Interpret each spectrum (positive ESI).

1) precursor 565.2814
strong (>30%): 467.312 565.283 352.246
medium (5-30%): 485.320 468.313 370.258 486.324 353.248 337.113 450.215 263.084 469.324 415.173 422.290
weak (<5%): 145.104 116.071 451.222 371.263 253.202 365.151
Best ion formula, uncertain: C28H46NaO8S+. Retention 212 s.
Fragment ions: m/z 565.283 C28H46NaO8S+ precursor; m/z 485.320 C28H46NaO5+ (SO3 lost); m/z 469.324 C28H46NaO4+ (O4S lost); m/z 467.312 C28H44NaO4+ (H2O4S lost); m/z 337.113 C17H21O5S+; m/z 145.104 C8H17S+

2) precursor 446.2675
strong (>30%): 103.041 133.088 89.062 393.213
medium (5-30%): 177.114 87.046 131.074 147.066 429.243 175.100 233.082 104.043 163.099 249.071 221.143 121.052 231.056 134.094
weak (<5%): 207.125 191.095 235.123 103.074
Losses from the precursor: NH3 to 429.243. By mass alone: 89.062 C4H9O2+, 87.046 C4H7O2+. Possible markers: 89.062 (polyethylene glycol unit). Ranked ion formulas (unconfirmed): C24H36N3O5+ (score 0.33, explains 92%). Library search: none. Retention 180 s.

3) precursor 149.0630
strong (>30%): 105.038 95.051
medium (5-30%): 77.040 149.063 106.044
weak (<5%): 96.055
Ranked ion formulas (unconfirmed): C6H13O2S+ (score 0.67, explains 100%). Under C6H13O2S+: main product ions: 105.038 C4H9OS+, 95.051 C6H7O+. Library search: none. Retention 244 s.

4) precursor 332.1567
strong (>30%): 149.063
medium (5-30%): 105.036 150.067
Best ion formula, uncertain: C19H23O5+. What was isolated is the M+1 isotope of that ion. Retention 237 s.

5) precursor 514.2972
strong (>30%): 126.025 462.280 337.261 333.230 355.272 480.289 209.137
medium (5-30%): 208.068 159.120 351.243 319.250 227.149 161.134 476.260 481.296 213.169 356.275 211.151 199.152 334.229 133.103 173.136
Losses from the precursor: C6H12O6 to 334.229. No confident formula. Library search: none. Retention 253 s.

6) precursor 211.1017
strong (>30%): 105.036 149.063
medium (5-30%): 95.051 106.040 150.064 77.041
Ranked ion formulas (unconfirmed): C8H19O4S+ (score 0.19, explains 92%). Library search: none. Retention 248 s.

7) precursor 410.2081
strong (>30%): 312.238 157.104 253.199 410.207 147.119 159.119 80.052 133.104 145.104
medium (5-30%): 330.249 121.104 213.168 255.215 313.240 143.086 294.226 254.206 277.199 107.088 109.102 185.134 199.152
Losses from the precursor: SO3 to 330.249. By mass alone: 109.102 C8H13+. No confident formula. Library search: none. Retention 209 s.

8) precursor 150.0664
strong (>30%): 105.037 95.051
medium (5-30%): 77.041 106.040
Ion C7H8N3O+, likely [M+H]+ of C7H7N3O; structure open. Much of the strong signal is not assigned to this ion. Retention 222 s.

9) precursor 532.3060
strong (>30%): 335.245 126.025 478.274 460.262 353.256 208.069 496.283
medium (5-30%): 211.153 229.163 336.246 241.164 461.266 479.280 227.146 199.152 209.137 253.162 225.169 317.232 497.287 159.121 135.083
Losses from the precursor: 2 H2O to 496.283, 3 H2O to 478.274. No confident formula. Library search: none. Retention 236 s.

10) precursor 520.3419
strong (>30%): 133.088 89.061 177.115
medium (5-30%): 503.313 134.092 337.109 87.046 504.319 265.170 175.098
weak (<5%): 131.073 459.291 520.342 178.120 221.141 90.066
Losses from the precursor: NH3 to 503.313. By mass alone: 89.061 C4H9O2+. Possible markers: 89.061 (polyethylene glycol unit). Ranked ion formulas (unconfirmed): C26H51NO7P+ (score 0.42, explains 90%). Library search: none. Retention 192 s.

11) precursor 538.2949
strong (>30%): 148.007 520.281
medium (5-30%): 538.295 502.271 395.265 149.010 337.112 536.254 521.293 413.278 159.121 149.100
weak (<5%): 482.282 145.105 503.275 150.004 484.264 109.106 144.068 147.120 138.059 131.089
Losses from the precursor: H2O to 520.281, 2 H2O to 502.271. Ranked ion formulas (unconfirmed): C27H44N3O6S+ (score 0.17, explains 92%). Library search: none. Retention 256 s.

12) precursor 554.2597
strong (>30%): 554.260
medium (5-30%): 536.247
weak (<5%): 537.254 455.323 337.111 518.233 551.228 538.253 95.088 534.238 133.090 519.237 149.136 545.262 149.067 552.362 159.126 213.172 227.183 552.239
Losses from the precursor: H2O to 536.247, 2 H2O to 518.233. Ranked ion formulas (unconfirmed): C34H36NO6+ (score 0.21, explains 69%). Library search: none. Retention 254 s.

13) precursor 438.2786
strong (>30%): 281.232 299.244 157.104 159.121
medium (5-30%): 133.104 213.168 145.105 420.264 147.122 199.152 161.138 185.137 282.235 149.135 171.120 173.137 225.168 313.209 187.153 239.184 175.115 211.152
Best ion formula, uncertain: C22H41NNaO6+. Another ion of the same compound would help confirm this. Much of the strong signal is not assigned to this ion. Retention 247 s.

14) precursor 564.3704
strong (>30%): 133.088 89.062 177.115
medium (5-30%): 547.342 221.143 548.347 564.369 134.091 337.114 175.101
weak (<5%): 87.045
Best ion formula, uncertain: C28H54NO10+. The call may need more than this one scan. Retention 198 s.
Fragment ions: m/z 564.369 C28H54NO10+ precursor; m/z 547.342 C28H51O10+ (NH3 lost); m/z 337.114 C13H21O10+

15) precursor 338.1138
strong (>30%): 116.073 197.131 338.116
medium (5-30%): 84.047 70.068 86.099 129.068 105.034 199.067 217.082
Ranked ion formulas (unconfirmed): C16H18F2N3OS+ (score 0.88, explains 70%). Top candidate: [M+H]+ of C16H17F2N3OS. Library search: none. Retention 184 s.

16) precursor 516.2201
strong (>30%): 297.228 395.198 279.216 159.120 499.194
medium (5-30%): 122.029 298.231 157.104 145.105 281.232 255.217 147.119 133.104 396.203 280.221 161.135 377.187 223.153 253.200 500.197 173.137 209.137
Best ion formula, uncertain: C25H35NNaO9+. Another ion of the same compound would help confirm this. Retention 222 s.

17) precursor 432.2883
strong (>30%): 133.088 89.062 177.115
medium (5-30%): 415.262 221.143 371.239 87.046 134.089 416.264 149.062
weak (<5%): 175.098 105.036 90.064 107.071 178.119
Best ion formula, uncertain: C24H38N3O4+. This scan alone may not settle the call. Retention 178 s.
Fragment ions: m/z 415.262 C24H35N2O4+ (NH3 lost); m/z 175.098 C8H15O4+

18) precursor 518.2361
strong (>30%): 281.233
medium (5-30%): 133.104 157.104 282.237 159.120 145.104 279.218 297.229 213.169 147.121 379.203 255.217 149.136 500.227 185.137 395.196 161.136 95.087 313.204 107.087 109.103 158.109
Losses from the precursor: H2O to 500.227. By mass alone: 109.103 C8H13+, 107.087 C8H11+, 95.087 C7H11+. No confident formula. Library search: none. Retention 226 s.

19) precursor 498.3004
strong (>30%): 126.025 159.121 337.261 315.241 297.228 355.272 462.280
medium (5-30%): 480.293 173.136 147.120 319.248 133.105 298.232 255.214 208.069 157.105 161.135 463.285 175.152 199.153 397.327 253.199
Losses from the precursor: 2 H2O to 462.280. Ranked ion formulas (unconfirmed): C25H44N3O5S+ (score 0.22, explains 100%). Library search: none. Retention 254 s.

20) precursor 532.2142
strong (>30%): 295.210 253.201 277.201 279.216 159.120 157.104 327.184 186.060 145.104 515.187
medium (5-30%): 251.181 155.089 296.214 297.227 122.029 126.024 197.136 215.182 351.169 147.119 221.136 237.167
Losses from the precursor: NH3 to 515.187. Ranked ion formulas (unconfirmed): C26H34N3O7S+ (score 0.30, explains 96%); C23H38N3O7S2+ (score 0.29, explains 96%). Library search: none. Retention 206 s.

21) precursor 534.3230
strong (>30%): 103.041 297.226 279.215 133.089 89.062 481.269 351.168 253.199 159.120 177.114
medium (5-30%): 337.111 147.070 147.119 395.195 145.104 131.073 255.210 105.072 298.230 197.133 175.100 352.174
No confident formula. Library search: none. Retention 195 s.

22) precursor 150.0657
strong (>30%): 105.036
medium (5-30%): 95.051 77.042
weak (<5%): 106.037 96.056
Ion C7H8N3O+, likely [M+H]+ of C7H7N3O; structure open. Much of the strong signal is not assigned to this ion. Retention 202 s.

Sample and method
Organism or sample type: Homo sapiens
Mass spectrometer: maXis
Preparation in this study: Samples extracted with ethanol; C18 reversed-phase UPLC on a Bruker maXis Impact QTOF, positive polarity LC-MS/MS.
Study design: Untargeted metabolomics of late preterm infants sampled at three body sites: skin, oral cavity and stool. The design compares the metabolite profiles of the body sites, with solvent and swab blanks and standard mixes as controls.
Material: feces
Method: C18 RP-UPLC maXis Impact positive mode
Clinical group: healthy late preterm infant
